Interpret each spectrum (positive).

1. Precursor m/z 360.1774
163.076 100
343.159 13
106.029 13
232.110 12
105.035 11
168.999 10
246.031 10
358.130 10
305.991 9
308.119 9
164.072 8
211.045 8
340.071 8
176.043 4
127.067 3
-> [M+NH4]+ of C20H22O5; probably Di(propylene glycol) dibenzoate, CC(COCC(C)OC(=O)c1ccccc1)OC(=O)c1ccccc1 or a near isomer. This scan alone may not settle the call. tR 69 s.
Candidates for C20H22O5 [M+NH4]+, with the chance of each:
- Di(propylene glycol) dibenzoate, CC(COCC(C)OC(=O)c1ccccc1)OC(=O)c1ccccc1 (0.46)
- 2-(2-benzoyloxypropoxy)propyl benzoate, CC(COC(=O)c1ccccc1)OCC(C)OC(=O)c1ccccc1 (0.19)
- 2-(1-benzoyloxypropan-2-yloxy)propyl benzoate, CC(COC(=O)c1ccccc1)OC(C)COC(=O)c1ccccc1 (0.09)
- 3-(3-benzoyloxypropoxy)propyl benzoate, O=C(OCCCOCCCOC(=O)c1ccccc1)c1ccccc1 (0.08)
- not listed (0.18)

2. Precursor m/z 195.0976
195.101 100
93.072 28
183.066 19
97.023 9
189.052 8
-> Tentative composition C9H16NaO3+. This scan alone may not settle the call. tR 71 s.

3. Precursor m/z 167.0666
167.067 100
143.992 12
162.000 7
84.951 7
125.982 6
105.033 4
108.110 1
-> Tentative composition C5H7N6O+. This scan alone may not settle the call. tR 49 s.

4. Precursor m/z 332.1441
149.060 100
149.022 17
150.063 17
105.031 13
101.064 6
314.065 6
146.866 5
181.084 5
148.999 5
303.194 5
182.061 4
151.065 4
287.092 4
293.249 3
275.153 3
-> Tentatively Diethylene glycol dibenzoate, O=C(OCCOCCOC(=O)c1ccccc1)c1ccccc1 or a related isomer (C18H18O5, [M+NH4]+). tR 93 s.
Candidates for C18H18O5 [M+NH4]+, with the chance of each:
- Diethylene glycol dibenzoate, O=C(OCCOCCOC(=O)c1ccccc1)c1ccccc1 (0.27)
- not listed (0.73)

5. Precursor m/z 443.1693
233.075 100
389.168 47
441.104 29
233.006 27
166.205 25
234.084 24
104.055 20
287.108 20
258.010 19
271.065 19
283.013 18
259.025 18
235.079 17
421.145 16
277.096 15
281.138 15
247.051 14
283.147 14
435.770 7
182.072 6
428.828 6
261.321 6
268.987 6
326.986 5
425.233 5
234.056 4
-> Composition C22H28NaO8+; not identified further. This scan alone may not settle the call. Much of the strong signal is not assigned to this ion. tR 74 s.

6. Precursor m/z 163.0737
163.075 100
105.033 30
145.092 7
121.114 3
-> Tentative composition C10H11O2+. tR 57 s.
Candidates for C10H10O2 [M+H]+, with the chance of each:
- Allyl benzoate, C=CCOC(=O)c1ccccc1 (0.35)
- not listed (0.65)

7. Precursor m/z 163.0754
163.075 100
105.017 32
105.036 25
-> Composition C10H11O2+; not identified further. This scan alone may not settle the call. tR 93 s.

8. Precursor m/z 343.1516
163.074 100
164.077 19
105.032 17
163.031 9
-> [M+H]+ of C20H22O5, probably Di(propylene glycol) dibenzoate, CC(COCC(C)OC(=O)c1ccccc1)OC(=O)c1ccccc1. This scan alone may not settle the call. tR 53 s.
Candidates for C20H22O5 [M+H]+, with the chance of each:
- Di(propylene glycol) dibenzoate, CC(COCC(C)OC(=O)c1ccccc1)OC(=O)c1ccccc1 (0.79)
- 2-(2-benzoyloxypropoxy)propyl benzoate, CC(COC(=O)c1ccccc1)OCC(C)OC(=O)c1ccccc1 (0.04)
- not listed (0.17)

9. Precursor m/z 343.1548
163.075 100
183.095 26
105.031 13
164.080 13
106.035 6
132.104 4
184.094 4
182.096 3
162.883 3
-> [M+H]+ of C20H22O5, probably Di(propylene glycol) dibenzoate, CC(COCC(C)OC(=O)c1ccccc1)OC(=O)c1ccccc1. This scan alone may not settle the call. tR 89 s.
Candidates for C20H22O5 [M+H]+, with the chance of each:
- Di(propylene glycol) dibenzoate, CC(COCC(C)OC(=O)c1ccccc1)OC(=O)c1ccccc1 (0.74)
- not listed (0.26)

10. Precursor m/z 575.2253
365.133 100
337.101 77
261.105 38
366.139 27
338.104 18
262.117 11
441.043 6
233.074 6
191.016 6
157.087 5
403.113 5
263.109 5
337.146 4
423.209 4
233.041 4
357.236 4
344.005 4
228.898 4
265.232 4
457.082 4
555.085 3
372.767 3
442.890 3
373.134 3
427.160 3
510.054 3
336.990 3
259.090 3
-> Assigned ions: 365.133 C20H22NaO5+, 337.101 C18H18NaO5+. Likely formula C31H36O9 ([M+Na]+, ion C31H36NaO9+). tR 64 s.

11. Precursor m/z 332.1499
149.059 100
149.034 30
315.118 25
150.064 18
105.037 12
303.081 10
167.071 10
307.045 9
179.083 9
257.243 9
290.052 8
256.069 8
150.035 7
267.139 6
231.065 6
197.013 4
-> Tentative composition C18H22NO5+. This scan alone may not settle the call. tR 94 s.

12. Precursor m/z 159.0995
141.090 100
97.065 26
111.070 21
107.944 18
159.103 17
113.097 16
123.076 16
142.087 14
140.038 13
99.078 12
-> Precursor loses H2O to 141.090, C2H4O2 to 99.078. Likely formula C8H14O3 ([M+H]+, ion C8H15O3+). This scan alone may not settle the call. tR 94 s.

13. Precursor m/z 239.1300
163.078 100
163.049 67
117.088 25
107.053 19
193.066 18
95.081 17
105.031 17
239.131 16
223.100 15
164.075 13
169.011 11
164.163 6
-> Tentative composition C13H19O4+. This scan alone may not settle the call. Much of the strong signal is not assigned to this ion. tR 64 s.

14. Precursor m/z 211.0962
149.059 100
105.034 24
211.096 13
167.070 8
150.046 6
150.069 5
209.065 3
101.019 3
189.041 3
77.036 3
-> Fragment formulas: 167.070 C9H11O3+, 149.059 C9H9O2+, 105.034 C7H5O+. [M+H]+ of C11H14O4, probably 2-(2-Hydroxyethoxy)ethyl benzoate, O=C(OCCOCCO)c1ccccc1. tR 68 s.
Candidates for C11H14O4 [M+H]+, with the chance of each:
- 2-(2-Hydroxyethoxy)ethyl benzoate, O=C(OCCOCCO)c1ccccc1 (0.72)
- not listed (0.28)

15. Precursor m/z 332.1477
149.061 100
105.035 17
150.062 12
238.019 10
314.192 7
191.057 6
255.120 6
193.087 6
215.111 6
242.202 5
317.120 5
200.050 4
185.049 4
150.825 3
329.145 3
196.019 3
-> [M+NH4]+ of C18H18O5, probably Diethylene glycol dibenzoate, O=C(OCCOCCOC(=O)c1ccccc1)c1ccccc1. This scan alone may not settle the call. tR 55 s.
Candidates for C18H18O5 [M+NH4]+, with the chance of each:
- Diethylene glycol dibenzoate, O=C(OCCOCCOC(=O)c1ccccc1)c1ccccc1 (0.73)
- not listed (0.27)

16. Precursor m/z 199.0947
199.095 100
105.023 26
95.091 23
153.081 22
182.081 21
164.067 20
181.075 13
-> Tentative composition C10H15O4+. This scan alone may not settle the call. Much of the strong signal is not assigned to this ion. tR 65 s.

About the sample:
Species: Homo sapiens
Instrument: maXis
Clinical group: deceased
Treatment: decomposition of donor body outdoors
Extract: 80% methanol
Method: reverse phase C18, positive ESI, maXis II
Material: skin swab
Title: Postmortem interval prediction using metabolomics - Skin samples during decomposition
